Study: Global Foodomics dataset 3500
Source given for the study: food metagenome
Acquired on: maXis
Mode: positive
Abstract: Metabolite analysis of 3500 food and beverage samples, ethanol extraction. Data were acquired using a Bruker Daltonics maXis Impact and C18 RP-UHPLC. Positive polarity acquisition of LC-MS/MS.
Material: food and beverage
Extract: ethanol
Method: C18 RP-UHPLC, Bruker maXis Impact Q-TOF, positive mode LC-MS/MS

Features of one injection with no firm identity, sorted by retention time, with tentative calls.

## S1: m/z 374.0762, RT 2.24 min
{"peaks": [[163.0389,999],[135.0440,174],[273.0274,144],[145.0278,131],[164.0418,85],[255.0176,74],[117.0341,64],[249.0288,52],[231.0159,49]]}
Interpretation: No annotation.

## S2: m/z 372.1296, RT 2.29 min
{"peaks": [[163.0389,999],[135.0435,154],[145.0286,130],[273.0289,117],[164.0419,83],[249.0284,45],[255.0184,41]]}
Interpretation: Tentatively Chlorogenic Acid, O=C(C=Cc1ccc(O)c(O)c1)OC1CC(O)(C(=O)O)CC(O)C1O (C16H18O9, [M+NH4]+). This ion alone may not settle the call.
Peak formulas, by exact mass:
- 135.0435 C8H7O2+
- 145.0286 C9H5O2+
- 163.0389 C9H7O3+

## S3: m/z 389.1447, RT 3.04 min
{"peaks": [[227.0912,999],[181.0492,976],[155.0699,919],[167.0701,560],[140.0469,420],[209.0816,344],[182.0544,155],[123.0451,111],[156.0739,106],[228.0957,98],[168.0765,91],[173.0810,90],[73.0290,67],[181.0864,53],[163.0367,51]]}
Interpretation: [M+H]+ of C17H24O10; a weak lead is COc1cc(C(=O)CCOC2OC(CO)C(O)C(O)C2O)cc(OC)c1O or something close to it.
Peak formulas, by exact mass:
- 73.0290 C3H5O2+
- 140.0469 C7H8O3+•
- 155.0699 C8H11O3+
- 167.0701 C9H11O3+
- 173.0810 C8H13O4+
- 181.0492 C9H9O4+
- 181.0864 C10H13O3+
- 227.0912 C11H15O5+ (loss of C6H10O5)
Chance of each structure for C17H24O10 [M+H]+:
- COc1cc(C(=O)CCOC2OC(CO)C(O)C(O)C2O)cc(OC)c1O (0.22)
- not listed (0.78)

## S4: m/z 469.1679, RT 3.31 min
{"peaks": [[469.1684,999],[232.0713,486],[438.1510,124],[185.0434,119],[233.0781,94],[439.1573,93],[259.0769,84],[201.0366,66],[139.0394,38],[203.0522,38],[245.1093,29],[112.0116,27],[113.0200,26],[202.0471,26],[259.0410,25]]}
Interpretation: [M+Na]+ of C20H30O11; a weak lead is COc1cc(C=CCO)cc(OC)c1OC(CO)COC1OC(CO)C(O)C(O)C1O or something close to it.
Peak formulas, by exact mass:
- 113.0200 C3H6NaO3+
- 139.0394 C7H7O3+
- 185.0434 C8H9O5+
- 201.0366 C6H10NaO6+
- 203.0522 C6H12NaO6+
- 232.0713 C11H13NaO4+•
- 233.0781 C11H14NaO4+
- 439.1573 C19H28NaO10+ (loss of CH2O)
- 469.1684 C20H30NaO11+ (precursor)
Chance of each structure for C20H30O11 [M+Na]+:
- COc1cc(C=CCO)cc(OC)c1OC(CO)COC1OC(CO)C(O)C(O)C1O (0.64)
- not listed (0.36)

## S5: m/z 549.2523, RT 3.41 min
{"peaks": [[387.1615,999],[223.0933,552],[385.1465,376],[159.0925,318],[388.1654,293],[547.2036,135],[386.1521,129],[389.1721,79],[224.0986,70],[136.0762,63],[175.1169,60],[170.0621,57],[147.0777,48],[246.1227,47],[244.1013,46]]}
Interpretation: Tentative composition C24H38N4NaO9+. This ion alone may not settle the call.
Peak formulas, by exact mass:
- 136.0762 C8H10NO+
- 147.0777 C8H12NaO+
- 223.0933 C10H16NaO4+
- 246.1227 C13H16N3O2+
- 387.1615 C16H28NaO9+ (loss of C8H10N4)

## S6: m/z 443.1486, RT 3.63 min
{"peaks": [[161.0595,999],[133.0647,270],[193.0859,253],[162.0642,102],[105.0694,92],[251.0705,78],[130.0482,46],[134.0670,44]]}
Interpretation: C19H27N2O8S+; most likely C19H26N2O8S as [M+H]+. No structure assigned.
Peak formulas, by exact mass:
- 105.0694 C8H9+
- 133.0647 C9H9O+
- 161.0595 C10H9O2+
- 193.0859 C11H13O3+
- 251.0705 C16H11O3+ (loss of C3H16N2O5S)
Chance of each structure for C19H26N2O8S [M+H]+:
- N-gamma-glutamyl-S-sinapyl-cysteine, COc1cc(C=CCSCC(NC(=O)CCC(N)C(=O)O)C(=O)O)cc(OC)c1O (0.27)
- not listed (0.73)

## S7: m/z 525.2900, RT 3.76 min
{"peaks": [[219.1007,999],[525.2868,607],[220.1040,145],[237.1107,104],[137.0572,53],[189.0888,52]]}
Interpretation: Tentative composition C22H46NaO12+. This ion alone may not settle the call.
Peak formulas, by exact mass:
- 219.1007 C13H15O3+
- 525.2868 C22H46NaO12+ (precursor)

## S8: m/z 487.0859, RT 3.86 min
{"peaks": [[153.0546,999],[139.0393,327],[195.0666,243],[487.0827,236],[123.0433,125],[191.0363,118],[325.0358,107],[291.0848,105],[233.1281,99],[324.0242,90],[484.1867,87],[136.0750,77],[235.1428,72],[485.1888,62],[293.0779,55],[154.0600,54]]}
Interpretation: [M+Na]+ of C21H20O12; a weak lead is Hyperoside, O=c1c(OC2OC(CO)C(O)C(O)C2O)c(-c2ccc(O)c(O)c2)oc2cc(O)cc(O)c12 or something close to it. This scan alone may not settle the call.
Peak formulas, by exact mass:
- 123.0433 C7H7O2+
- 139.0393 C7H7O3+
- 153.0546 C8H9O3+
- 291.0848 C15H15O6+ (loss of C6H5NaO6)
- 293.0779 C16H14NaO4+ (loss of C5H6O8)
- 487.0827 C21H20NaO12+ (precursor)
Chance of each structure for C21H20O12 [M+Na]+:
- Hyperoside, O=c1c(OC2OC(CO)C(O)C(O)C2O)c(-c2ccc(O)c(O)c2)oc2cc(O)cc(O)c12 (0.26)
- Spiraeoside, O=c1c(O)c(-c2ccc(OC3OC(CO)C(O)C(O)C3O)c(O)c2)oc2cc(O)cc(O)c12 (0.03)
- not listed (0.71)
